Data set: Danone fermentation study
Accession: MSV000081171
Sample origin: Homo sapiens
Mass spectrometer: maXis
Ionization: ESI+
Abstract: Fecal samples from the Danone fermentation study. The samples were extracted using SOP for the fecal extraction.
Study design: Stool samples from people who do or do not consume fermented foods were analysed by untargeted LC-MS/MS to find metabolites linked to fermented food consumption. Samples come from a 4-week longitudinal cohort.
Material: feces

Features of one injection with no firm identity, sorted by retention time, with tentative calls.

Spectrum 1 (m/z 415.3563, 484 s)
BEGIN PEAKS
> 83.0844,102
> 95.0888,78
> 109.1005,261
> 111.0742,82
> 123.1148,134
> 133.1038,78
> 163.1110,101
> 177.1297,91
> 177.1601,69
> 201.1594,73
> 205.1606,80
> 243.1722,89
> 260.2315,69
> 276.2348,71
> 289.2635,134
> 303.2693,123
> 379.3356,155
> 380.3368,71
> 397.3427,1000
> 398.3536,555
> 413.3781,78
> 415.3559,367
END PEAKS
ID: Ion formula probably C28H47O2+. Estimated probability 0.82.
Annotated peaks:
  m/z 83.0844 C6H11+
  m/z 109.1005 C8H13+
  m/z 163.1110 C11H15O+
  m/z 303.2693 C21H35O+
  m/z 379.3356 C28H43+ (loss of 2 H2O)
  m/z 398.3536 C28H46O+•
  m/z 415.3559 C28H47O2+ (precursor)
Chance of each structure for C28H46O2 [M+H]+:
  zymosterol intermediate 1a, CC(C)=CCCC(C)C1CCC2C3=C(CCC21C)C1(C)CCC(O)C(CO)C1CC3: 20%
  CCC(=CCCC(C)C1CCC2C3=C(CCC21C)C1(C)CCC(O)CC1CC3)CO: 14%
  C=C1C(=CC=C2CCCC3(C)C2CCC3C(C)CCC(C)C(C)C)CC(O)CC1O: 12%
  CC(=CCCC(C)C1CCC2C3=C(CCC21C)C1(C)CCC(O)CC1CC3)CCO: 7%
  none of these: 47%

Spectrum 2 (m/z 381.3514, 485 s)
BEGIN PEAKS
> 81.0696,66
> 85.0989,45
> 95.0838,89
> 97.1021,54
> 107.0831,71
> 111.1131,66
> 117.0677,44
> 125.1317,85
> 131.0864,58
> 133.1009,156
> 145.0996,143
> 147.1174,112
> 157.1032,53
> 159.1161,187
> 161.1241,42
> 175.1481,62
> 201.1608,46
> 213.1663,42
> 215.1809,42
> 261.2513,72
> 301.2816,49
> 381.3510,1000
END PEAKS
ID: Ion formula probably C28H45+. This scan alone may not settle the call.

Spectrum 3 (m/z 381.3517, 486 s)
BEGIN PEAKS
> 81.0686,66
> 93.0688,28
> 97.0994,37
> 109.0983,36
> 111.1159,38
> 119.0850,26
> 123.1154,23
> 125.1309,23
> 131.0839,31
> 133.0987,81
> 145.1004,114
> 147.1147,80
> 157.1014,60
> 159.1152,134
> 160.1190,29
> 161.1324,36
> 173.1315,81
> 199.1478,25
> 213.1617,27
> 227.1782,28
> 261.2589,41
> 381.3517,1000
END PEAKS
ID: Ion formula probably C28H45+. This scan alone may not settle the call.

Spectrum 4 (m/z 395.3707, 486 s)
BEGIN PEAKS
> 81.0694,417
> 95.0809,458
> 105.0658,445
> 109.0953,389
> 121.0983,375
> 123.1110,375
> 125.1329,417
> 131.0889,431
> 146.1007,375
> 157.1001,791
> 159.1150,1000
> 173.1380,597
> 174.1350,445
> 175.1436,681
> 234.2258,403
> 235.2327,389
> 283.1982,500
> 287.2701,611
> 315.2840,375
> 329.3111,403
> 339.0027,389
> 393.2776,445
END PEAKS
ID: By mass alone: 157.1001 C12H13+, 125.1329 C9H17+, 105.0658 C3H9N2O2+, 81.0694 C6H9+.

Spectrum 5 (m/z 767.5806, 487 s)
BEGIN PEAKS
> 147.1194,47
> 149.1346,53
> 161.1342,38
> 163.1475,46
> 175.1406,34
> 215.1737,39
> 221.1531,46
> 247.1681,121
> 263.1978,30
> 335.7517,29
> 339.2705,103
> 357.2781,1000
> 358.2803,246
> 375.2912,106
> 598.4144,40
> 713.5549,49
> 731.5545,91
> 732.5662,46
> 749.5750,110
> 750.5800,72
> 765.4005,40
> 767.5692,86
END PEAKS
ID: Tentatively CC(CCC(=O)OC(=O)CCC(C)C1CCC2C3C(O)CC4CC(O)CCC4(C)C3CCC12C)C1CCC2C3C(O)CC4CC(O)CCC4(C)C3CCC12C or a related isomer (C48H78O7, [M+H]+). This scan alone may not settle the call. Estimated probability 0.69.
Annotated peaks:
  m/z 163.1475 C12H19+
  m/z 221.1531 C14H21O2+
  m/z 247.1681 C16H23O2+
  m/z 357.2781 C24H37O2+

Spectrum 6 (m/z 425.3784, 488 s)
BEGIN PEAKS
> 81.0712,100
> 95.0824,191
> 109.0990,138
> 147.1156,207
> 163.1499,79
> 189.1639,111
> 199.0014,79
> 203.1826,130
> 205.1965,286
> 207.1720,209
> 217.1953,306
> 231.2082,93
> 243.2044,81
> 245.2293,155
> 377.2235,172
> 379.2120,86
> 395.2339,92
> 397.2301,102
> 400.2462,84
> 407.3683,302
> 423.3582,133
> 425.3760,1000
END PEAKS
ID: The ion is C30H49O+.

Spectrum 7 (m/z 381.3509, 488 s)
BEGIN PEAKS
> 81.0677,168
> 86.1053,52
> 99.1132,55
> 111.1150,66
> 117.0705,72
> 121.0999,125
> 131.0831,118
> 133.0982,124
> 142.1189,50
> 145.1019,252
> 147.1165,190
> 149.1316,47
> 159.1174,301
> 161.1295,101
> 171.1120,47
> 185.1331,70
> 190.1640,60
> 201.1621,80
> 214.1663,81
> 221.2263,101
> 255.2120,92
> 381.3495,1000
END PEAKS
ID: Ion formula probably C28H45+. This scan alone may not settle the call.

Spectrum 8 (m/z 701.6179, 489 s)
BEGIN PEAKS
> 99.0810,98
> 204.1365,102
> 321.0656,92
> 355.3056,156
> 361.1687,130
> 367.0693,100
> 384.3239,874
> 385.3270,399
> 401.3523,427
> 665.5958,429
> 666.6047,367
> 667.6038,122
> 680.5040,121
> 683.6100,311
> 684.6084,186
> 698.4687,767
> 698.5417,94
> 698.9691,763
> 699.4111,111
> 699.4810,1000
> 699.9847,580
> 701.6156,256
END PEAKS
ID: Ion formula probably C44H81N2O4+. Much of the strong signal is not assigned to this ion.
